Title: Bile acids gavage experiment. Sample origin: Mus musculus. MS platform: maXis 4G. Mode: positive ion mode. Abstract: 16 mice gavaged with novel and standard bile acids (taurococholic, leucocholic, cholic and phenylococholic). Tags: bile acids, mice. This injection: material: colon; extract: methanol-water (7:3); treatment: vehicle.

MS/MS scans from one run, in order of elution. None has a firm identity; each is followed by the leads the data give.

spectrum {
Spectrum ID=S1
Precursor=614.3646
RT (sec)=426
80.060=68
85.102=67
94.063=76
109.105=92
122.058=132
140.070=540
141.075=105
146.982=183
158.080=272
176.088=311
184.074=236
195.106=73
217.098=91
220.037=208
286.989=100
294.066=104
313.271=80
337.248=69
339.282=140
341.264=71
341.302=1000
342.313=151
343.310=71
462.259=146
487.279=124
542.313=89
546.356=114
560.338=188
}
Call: Tentative composition C28H57NO11P+. Another ion of the same compound would help confirm this.

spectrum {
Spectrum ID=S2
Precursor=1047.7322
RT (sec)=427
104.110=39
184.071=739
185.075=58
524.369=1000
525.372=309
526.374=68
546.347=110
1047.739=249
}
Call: Tentative composition C52H109N2O14P2+. This scan alone may not settle the call. Much of the strong signal is not assigned to this ion.

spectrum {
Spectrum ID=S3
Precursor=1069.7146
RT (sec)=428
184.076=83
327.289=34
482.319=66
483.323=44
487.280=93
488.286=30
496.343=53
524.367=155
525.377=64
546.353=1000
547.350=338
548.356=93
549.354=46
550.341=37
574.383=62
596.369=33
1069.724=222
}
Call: Ion formula C52H108N2NaO14P2+; adduct and structure open. Much of the strong signal is not assigned to this ion.

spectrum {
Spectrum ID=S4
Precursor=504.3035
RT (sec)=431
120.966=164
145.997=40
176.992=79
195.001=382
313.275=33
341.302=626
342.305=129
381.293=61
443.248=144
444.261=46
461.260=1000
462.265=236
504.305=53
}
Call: Ion formula C23H48NNaO7P+; adduct and structure open. This scan alone may not settle the call.

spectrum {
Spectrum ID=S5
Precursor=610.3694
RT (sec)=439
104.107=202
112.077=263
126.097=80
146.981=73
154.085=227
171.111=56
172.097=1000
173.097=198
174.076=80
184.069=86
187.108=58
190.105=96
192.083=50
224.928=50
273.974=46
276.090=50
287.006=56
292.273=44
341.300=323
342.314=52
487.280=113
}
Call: C29H57NO10P+; most likely C29H56NO10P as [M+H]+. No structure assigned. Likely class: Glycerophospholipids.
Ranked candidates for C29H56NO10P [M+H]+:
  CCCCCCCCCCCCCCCCCC(=O)OCC(O)COP(=O)(O)OCC(NC(=O)CCCC)C(=O)O 24%
  CCCCCCCCCCCCCCCCCC(=O)OCC(O)COP(=O)(O)OCCNC(=O)CCCCC(=O)O (in silico) 3%
  not listed 73%
Assigned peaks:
  174.076: C7H12NO4+
  172.097: C8H14NO3+
  154.085: C8H12NO2+
  104.107: C5H14NO+

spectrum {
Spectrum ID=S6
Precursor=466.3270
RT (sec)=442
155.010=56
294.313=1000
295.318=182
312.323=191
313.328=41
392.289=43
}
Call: Ion formula C23H49NO6P+; adduct and structure open. This scan alone may not settle the call.

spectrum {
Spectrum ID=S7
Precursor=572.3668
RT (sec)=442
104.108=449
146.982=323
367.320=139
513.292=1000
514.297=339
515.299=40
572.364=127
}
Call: Ion formula C28H56NNaO7P+; adduct and structure open. This scan alone may not settle the call.

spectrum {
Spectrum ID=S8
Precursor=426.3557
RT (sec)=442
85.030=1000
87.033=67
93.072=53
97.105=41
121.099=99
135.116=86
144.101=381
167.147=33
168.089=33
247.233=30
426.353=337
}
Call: Ion formula C25H48NO4+; adduct and structure open. This scan alone may not settle the call. Much of the strong signal is not assigned to this ion.

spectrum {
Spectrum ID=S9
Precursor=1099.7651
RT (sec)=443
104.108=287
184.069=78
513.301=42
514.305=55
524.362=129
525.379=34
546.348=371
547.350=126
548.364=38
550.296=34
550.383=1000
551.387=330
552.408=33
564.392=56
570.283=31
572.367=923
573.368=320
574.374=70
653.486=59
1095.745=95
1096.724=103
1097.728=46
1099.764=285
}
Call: Ion formula C56H113N2O14P2+; adduct and structure open. Another ion of the same compound would help confirm this. Much of the strong signal is not assigned to this ion.

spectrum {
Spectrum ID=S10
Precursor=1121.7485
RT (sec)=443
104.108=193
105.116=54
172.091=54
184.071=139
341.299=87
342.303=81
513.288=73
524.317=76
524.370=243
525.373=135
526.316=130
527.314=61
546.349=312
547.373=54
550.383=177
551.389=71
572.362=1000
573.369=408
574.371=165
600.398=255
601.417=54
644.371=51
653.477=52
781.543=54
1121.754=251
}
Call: Tentative composition C56H112N2NaO14P2+. Another ion of the same compound would help confirm this. Much of the strong signal is not assigned to this ion.

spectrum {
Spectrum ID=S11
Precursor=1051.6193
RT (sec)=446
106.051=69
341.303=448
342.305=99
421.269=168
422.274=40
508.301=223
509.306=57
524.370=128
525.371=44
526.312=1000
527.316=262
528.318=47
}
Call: Ion formula C48H97N2O18P2+; adduct and structure open. Much of the strong signal is not assigned to this ion.

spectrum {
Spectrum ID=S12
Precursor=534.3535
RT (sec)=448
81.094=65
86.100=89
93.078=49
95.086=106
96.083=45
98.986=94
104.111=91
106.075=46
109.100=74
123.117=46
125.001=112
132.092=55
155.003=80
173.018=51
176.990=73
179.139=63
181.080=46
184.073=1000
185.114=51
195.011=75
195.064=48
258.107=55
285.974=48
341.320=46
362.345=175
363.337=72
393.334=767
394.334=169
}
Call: Ion formula C27H53NO7P+; adduct and structure open.

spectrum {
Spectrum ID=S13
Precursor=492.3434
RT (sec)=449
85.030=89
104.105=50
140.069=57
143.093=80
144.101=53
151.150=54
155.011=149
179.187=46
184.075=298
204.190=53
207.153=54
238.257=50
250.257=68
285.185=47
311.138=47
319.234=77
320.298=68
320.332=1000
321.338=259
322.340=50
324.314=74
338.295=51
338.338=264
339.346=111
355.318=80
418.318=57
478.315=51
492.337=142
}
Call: Tentative composition C25H51NO6P+. Likely class: Glycerophospholipids.
Assigned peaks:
  320.332: C22H42N+
  155.011: C3H8O5P+
  144.101: C7H14NO2+

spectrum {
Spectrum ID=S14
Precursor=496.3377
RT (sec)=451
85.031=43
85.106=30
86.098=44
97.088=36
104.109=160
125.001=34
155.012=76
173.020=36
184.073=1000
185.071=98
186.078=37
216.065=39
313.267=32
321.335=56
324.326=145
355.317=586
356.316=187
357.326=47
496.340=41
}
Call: Ion formula C24H51NO7P+; adduct and structure open. This scan alone may not settle the call.
Assigned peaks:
  496.340: C24H51NO7P+ precursor
  356.316: C21H42NO3+
  324.326: C21H42NO+

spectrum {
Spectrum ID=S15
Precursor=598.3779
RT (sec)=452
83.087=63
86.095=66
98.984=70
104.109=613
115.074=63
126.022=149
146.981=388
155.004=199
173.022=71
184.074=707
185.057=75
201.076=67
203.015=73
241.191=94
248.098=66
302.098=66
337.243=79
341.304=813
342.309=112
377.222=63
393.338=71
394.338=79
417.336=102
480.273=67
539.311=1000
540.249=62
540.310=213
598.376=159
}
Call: Likely the lipid LPC 22:2 (C30H58NO7P, [M+Na]+).
Assigned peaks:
  539.311: C27H49NaO7P+ (C3H9N lost)
  417.336: C27H45O3+
  377.222: C20H35NaO3P+
  341.304: C21H41O3+
  146.981: C2H5NaO4P+

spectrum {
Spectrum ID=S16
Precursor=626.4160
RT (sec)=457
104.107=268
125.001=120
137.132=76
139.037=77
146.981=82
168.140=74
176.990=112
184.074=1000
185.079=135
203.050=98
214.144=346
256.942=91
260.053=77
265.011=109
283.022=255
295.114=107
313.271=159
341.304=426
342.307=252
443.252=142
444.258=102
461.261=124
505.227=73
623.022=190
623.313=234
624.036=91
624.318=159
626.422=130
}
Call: Tentative composition C34H61NO7P+.

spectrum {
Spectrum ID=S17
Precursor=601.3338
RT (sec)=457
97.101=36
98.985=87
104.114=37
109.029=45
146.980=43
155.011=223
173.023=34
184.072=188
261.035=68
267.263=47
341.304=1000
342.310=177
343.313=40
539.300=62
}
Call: Likely the lipid LPI 18:0 (C27H53O12P, [M+H]+).
Assigned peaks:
  539.300: C25H48O10P+ (C2H6O2 lost)
  341.304: C21H41O3+
  155.011: C3H8O5P+
  109.029: C6H5O2+
  98.985: H4O4P+

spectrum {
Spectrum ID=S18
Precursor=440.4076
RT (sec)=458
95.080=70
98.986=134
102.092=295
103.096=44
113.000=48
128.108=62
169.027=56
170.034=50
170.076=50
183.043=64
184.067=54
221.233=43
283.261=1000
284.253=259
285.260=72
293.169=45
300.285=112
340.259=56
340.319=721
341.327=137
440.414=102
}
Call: Ion formula C27H54NO3+; adduct and structure open. This scan alone may not settle the call.

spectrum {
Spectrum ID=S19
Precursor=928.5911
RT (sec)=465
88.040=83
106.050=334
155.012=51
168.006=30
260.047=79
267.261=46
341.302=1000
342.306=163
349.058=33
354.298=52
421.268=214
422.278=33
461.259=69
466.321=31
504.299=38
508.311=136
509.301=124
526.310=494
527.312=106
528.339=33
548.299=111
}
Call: Small ions: 106.050 C3H8NO3+, 88.040 C3H6NO2+.
